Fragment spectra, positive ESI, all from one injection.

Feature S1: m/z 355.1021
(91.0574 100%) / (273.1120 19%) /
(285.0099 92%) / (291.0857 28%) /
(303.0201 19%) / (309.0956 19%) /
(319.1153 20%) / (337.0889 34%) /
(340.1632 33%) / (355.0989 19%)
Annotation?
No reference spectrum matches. Formula: undetermined. Mass differences fit CH2O2 + H2O to 291.0857. Eluted at 498 s.

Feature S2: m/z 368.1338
(215.1067 43%) (C14H15O2+) / (259.0960 54%) (C15H15O4+) /
(277.1054 47%) / (287.0906 75%) /
(305.0991 85%) / (323.1127 61%) (C16H19O7+ (loss of CH3NO)) /
(333.0942 83%) / (337.1031 41%) /
(351.1185 100%) / (351.1570 85%)
What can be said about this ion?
Tentative composition C17H22NO8+. Eluted at 469 s.

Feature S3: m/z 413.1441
(331.0822 65%) (C17H15O7+ (loss of C2H10O3)) / (331.1170 87%) (C18H19O6+ (loss of CH6O4)) /
(349.0914 100%) (C17H17O8+ (loss of C2H8O2)) / (349.1267 83%) /
(359.1102 57%) / (367.1008 60%) /
(377.0865 66%) / (377.1222 99%) /
(395.0969 99%) / (395.1379 90%)
Annotation?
Likely formula C19H24O10 ([M+H]+, ion C19H25O10+). Eluted at 490 s.

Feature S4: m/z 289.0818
(184.0759 3%) (C12H10NO+) / (227.0816 8%) (C13H11N2O2+ (loss of CH2O3)) /
(227.1178 2%) / (243.1015 2%) /
(245.0927 2%) / (245.1281 4%) /
(257.1284 2%) / (271.0715 68%) (C14H11N2O4+ (loss of H2O)) /
(271.1071 6%) / (289.0821 100%) (precursor)
Annotation?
Tentative composition C14H13N2O5+. Eluted at 462 s.

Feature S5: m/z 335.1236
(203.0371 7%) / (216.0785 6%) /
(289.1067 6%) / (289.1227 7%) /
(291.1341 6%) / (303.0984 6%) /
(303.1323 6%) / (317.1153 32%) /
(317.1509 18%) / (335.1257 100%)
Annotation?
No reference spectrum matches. Formula: undetermined. Mass differences fit CH4O to 303.0984, CO2 to 291.1341. Eluted at 488 s.

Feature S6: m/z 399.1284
(275.0911 39%) (C15H15O5+) / (289.1068 43%) (C16H17O5+) /
(299.0917 38%) (C17H15O5+) / (317.1018 68%) (C17H17O6+ (loss of CH6O4)) /
(335.0763 42%) (C16H15O8+ (loss of C2H8O2)) / (335.1114 84%) /
(345.0962 46%) (C18H17O7+ (loss of 3 H2O)) / (353.1218 41%) /
(363.1064 100%) / (381.1199 98%)
Identity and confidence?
Likely formula C18H22O10 ([M+H]+, ion C18H23O10+). Eluted at 498 s.

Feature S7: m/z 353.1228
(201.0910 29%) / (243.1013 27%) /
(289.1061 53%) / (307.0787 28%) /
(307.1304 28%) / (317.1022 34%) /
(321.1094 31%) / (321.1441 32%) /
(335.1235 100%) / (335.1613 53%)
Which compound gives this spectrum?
Tentative composition C17H21O8+. Eluted at 491 s.

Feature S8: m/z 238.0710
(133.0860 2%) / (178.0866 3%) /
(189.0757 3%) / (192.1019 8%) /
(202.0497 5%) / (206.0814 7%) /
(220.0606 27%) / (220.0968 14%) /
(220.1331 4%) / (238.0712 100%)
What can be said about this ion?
Tentative composition C11H12NO5+. Eluted at 499 s.

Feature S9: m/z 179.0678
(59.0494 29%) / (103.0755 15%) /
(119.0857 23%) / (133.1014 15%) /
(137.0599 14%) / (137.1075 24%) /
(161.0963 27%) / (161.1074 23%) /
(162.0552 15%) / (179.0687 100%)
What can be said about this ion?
Tentative composition C8H12NaO3+. Eluted at 482 s.

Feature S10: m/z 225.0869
(161.0711 6%) (C9H9N2O+ (loss of CH2O2 + H2O)) / (163.0324 6%) /
(164.0707 9%) (C9H10NO2+ (loss of CH3NO2)) / (165.0548 4%) (C9H9O3+ (loss of CH4N2O)) /
(179.0702 6%) / (179.0813 8%) (C9H11N2O2+ (loss of CH2O2)) /
(207.0650 5%) / (207.0762 21%) (C10H11N2O3+ (loss of H2O)) /
(207.1127 11%) / (225.0869 100%) (precursor)
Which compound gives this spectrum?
Likely formula C10H12N2O4 ([M+H]+, ion C10H13N2O4+). Eluted at 494 s.

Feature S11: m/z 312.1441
(203.1068 12%) (C13H15O2+) / (220.0965 9%) (C12H14NO3+ (loss of C3H8O3)) /
(248.0911 10%) (C13H14NO4+ (loss of C2H8O2)) / (252.1231 10%) (C13H18NO4+ (loss of C2H4O2)) /
(266.1021 16%) (C13H16NO5+ (loss of C2H6O)) / (266.1380 13%) (C14H20NO4+ (loss of CH2O2)) /
(276.0866 13%) / (294.0966 30%) /
(294.1324 28%) / (312.1441 100%) (precursor)
Best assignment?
Likely formula C15H21NO6 ([M+H]+, ion C15H22NO6+). Eluted at 482 s.
Ranked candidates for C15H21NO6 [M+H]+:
  0.40 Domoic acid, CC(=CC=CC(C)C(=O)O)C1CNC(C(=O)O)C1CC(=O)O
  0.60 other

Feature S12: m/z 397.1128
(315.0856 60%) (C17H15O6+ (loss of CH6O4)) / (315.1206 38%) /
(333.0959 98%) / (333.1301 44%) /
(351.1047 50%) / (361.0907 70%) /
(361.1263 49%) / (379.0998 100%) /
(379.1471 63%) / (397.1147 55%) (precursor)
What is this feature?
Tentative composition C18H21O10+. The call may need more than this one scan. Eluted at 498 s.

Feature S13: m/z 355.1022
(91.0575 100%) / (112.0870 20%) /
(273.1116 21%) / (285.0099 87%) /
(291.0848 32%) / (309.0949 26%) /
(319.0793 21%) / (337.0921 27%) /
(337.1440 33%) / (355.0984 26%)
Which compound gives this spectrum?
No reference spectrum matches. Formula: undetermined. Mass differences fit H2O to 337.0921. By mass alone: 112.0870 C5H10N3+. Eluted at 475 s.

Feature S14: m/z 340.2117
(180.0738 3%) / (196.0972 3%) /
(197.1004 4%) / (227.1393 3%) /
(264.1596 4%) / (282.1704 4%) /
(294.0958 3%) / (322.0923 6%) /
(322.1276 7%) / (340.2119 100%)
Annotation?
Tentative composition C18H30NO5+. A better scan would help confirm this. Eluted at 481 s.

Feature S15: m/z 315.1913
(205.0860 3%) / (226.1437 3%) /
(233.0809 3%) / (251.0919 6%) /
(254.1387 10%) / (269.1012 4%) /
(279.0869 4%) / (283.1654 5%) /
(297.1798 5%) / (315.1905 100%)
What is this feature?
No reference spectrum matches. Formula: undetermined. Mass differences fit H2O to 297.1798, CH4O to 283.1654. Eluted at 463 s.

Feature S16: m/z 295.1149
(120.0808 16%) (C8H10N+) / (134.0812 39%) (C5H12NO3+) /
(136.0619 100%) (C5H6N5+) / (162.0411 59%) (C6H4N5O+) /
(166.0864 14%) / (221.0926 9%) /
(235.1084 8%) / (250.1439 12%) /
(277.1195 22%) / (278.1021 9%)
Which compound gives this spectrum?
Likely formula C11H14N6O4 ([M+H]+, ion C11H15N6O4+). Eluted at 494 s.
Ranked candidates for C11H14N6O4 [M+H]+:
  0.09 NC(=O)Nc1ncnc2c1ncn2C1CC(O)C(CO)O1
  0.03 O=C(Nc1ncnc2nc[nH]c12)NC1COC(CO)C1O (in silico)
  0.88 other

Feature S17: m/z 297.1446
(205.0858 7%) (C12H13O3+ (loss of C2H8N2O2)) / (233.0806 9%) (C13H13O4+ (loss of CH8N2O)) /
(237.1240 6%) (C12H17N2O3+ (loss of C2H4O2)) / (251.0903 7%) /
(251.1030 7%) (C12H15N2O4+ (loss of C2H6O)) / (251.1388 6%) (C13H19N2O3+ (loss of CH2O2)) /
(279.0991 15%) / (279.1346 20%) (C14H19N2O4+ (loss of H2O)) /
(280.1174 9%) (C14H18NO5+ (loss of NH3)) / (297.1444 100%) (precursor)
What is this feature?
Likely formula C14H20N2O5 ([M+H]+, ion C14H21N2O5+). Class: Carboxylic acids and derivatives. A better scan would help confirm this. Eluted at 454 s.

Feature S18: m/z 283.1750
(89.0598 100%) (C4H9O2+) / (133.0860 72%) (C6H13O3+) /
(149.0963 16%) (C10H13O+) / (177.1122 21%) (C8H17O4+) /
(191.0697 12%) / (219.1010 12%) /
(237.1231 11%) / (265.1187 24%) /
(266.1025 17%) / (283.1751 28%) (precursor)
Best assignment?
[M+H]+ of C12H26O7; best candidate, uncertain: Hexaethylene glycol, OCCOCCOCCOCCOCCOCCO. Class: Organooxygen compounds. Eluted at 477 s.
Ranked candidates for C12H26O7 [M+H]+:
  0.56 Hexaethylene glycol, OCCOCCOCCOCCOCCOCCO
  0.44 other

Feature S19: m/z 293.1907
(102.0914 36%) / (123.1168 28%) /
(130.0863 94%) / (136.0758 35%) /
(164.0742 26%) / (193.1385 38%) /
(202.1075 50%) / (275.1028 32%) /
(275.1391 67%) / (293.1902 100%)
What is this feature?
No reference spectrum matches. Formula: undetermined. By mass alone: 130.0863 C6H12NO2+, 123.1168 C9H15+, 102.0914 C5H12NO+. Eluted at 468 s.

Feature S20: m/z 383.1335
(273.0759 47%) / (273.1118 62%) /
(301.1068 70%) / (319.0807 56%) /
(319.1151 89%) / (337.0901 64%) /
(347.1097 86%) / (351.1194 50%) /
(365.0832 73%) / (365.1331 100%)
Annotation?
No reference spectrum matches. Formula: undetermined. Eluted at 481 s.

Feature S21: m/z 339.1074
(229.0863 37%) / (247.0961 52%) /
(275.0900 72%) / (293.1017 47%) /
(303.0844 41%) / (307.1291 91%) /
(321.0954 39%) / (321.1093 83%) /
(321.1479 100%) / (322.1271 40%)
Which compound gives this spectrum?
Tentative composition C16H19O8+. A better scan would help confirm this. Eluted at 499 s.

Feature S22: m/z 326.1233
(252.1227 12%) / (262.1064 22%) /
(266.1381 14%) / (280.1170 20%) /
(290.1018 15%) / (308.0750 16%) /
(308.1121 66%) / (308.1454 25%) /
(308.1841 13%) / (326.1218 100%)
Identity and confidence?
Likely O=C(O)CCCC(NC(Cc1ccc(O)cc1)C(=O)O)C(=O)O or a close isomer (C15H19NO7, [M+H]+). Eluted at 468 s.

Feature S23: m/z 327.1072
(98.9842 100%) / (174.9922 39%) /
(217.0861 22%) (C13H13O3+) / (235.0968 20%) (C13H15O4+ (loss of C2H4O4)) /
(263.0913 40%) (C14H15O5+ (loss of CH2O2 + H2O)) / (281.1021 24%) (C14H17O6+ (loss of CH2O2)) /
(291.0854 28%) / (291.1205 21%) /
(309.0943 42%) / (327.1053 25%) (precursor)
What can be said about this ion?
Likely formula C15H18O8 ([M+H]+, ion C15H19O8+). Eluted at 505 s.

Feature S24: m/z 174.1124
(83.0856 7%) (C6H11+ (loss of C2H5NO3)) / (93.0700 11%) (C7H9+ (loss of CH7NO3)) /
(97.0649 17%) (C6H9O+ (loss of C2H7NO2)) / (111.0805 22%) (C7H11O+ (loss of CH5NO2)) /
(128.1071 12%) / (139.0755 64%) (C8H11O2+ (loss of H2O + NH3)) /
(146.0601 100%) / (156.1021 38%) (C8H14NO2+ (loss of H2O)) /
(157.0860 44%) (C8H13O3+ (loss of NH3)) / (174.1125 14%) (precursor)
Which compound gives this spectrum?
The ion is C8H16NO3+. Eluted at 499 s.

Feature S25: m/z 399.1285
(215.9306 48%) / (289.1070 66%) (C16H17O5+) /
(317.1013 74%) (C17H17O6+ (loss of CH6O4)) / (335.1113 99%) /
(345.0972 60%) (C18H17O7+ (loss of 3 H2O)) / (353.1213 49%) /
(363.1062 100%) / (381.0793 45%) /
(381.1198 86%) / (399.1236 64%)
Annotation?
Likely formula C18H22O10 ([M+H]+, ion C18H23O10+). Eluted at 476 s.

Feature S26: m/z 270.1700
(114.0915 100%) (C6H12NO+) / (196.1333 7%) (C11H18NO2+ (loss of C3H6O2)) /
(210.0763 6%) / (210.1490 9%) (C12H20NO2+ (loss of C2H4O2)) /
(216.0569 6%) / (224.0913 9%) /
(252.0866 17%) / (252.1227 14%) /
(252.1586 6%) / (270.1700 80%) (precursor)
What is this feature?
Tentative composition C14H24NO4+. Eluted at 481 s.

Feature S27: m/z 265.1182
(201.0915 3%) / (215.1184 4%) /
(219.1016 4%) / (219.1130 4%) (C12H15N2O2+ (loss of CH2O2)) /
(233.0912 3%) / (247.1078 16%) (C13H15N2O3+ (loss of H2O)) /
(247.1442 13%) / (248.0917 4%) (C13H14NO4+ (loss of NH3)) /
(248.1281 4%) / (265.1185 100%) (precursor)
What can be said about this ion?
Likely formula C13H16N2O4 ([M+H]+, ion C13H17N2O4+). Eluted at 492 s.
Ranked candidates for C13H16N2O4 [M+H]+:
  0.30 Phenylacetylglutamine, NC(=O)CCC(NC(=O)Cc1ccccc1)C(=O)O
  0.26 COc1ccc(C2=NNC(=O)CC2CO)cc1OC
  0.44 other

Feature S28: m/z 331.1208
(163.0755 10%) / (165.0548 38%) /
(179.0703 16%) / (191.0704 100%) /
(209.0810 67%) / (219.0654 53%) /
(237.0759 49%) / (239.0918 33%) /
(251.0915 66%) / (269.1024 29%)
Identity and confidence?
Likely calcium adduct ion: CaC17H23O4+. Eluted at 470 s.

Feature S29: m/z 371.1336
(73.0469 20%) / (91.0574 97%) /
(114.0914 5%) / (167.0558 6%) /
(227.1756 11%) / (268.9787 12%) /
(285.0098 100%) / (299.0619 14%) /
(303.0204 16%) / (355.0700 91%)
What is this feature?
Likely siloxane background ion. Eluted at 491 s.

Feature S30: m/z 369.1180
(217.0867 49%) (C13H13O3+) / (245.0809 48%) (C14H13O4+) /
(259.0965 70%) (C15H15O4+) / (287.0907 62%) (C16H15O5+ (loss of CH6O4)) /
(305.1004 100%) / (323.1132 56%) (C16H19O7+ (loss of CH2O2)) /
(333.0954 95%) / (351.1082 88%) (C17H19O8+ (loss of H2O)) /
(351.1188 75%) / (351.1588 71%)
What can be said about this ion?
Tentative composition C17H21O9+. Eluted at 490 s.

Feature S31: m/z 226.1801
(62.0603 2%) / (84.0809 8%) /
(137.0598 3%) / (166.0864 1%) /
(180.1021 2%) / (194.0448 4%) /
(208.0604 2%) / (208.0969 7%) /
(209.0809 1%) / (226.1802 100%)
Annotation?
Tentative composition C13H24NO2+. Eluted at 505 s.

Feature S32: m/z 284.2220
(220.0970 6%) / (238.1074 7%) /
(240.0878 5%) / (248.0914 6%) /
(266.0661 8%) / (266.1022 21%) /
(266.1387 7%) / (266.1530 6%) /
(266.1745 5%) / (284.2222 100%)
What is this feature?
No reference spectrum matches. Formula: undetermined. Eluted at 484 s.

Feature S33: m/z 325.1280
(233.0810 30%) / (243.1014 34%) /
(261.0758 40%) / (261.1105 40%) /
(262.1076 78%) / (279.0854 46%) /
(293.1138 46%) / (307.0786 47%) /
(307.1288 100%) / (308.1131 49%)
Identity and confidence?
Tentative composition C16H21O7+. A better scan would help confirm this. Eluted at 504 s.

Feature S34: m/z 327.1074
(98.9843 100%) / (174.9923 31%) /
(217.0864 35%) (C13H13O3+) / (235.0967 32%) (C13H15O4+ (loss of C2H4O4)) /
(263.0914 46%) (C14H15O5+ (loss of CH2O2 + H2O)) / (281.1006 35%) /
(291.0852 34%) / (309.0968 42%) (C15H17O7+ (loss of H2O)) /
(309.1489 26%) / (310.1277 33%)
What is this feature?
Likely formula C15H18O8 ([M+H]+, ion C15H19O8+). Eluted at 483 s.

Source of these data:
Source given for the study: environmental samples
Preparation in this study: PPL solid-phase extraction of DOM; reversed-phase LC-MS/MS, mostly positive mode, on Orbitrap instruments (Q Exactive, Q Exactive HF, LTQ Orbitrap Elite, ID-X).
Sample: extract: PPL solid-phase extraction; material: algae extract 5% in marine DOM; method: laboratory 24
Dataset: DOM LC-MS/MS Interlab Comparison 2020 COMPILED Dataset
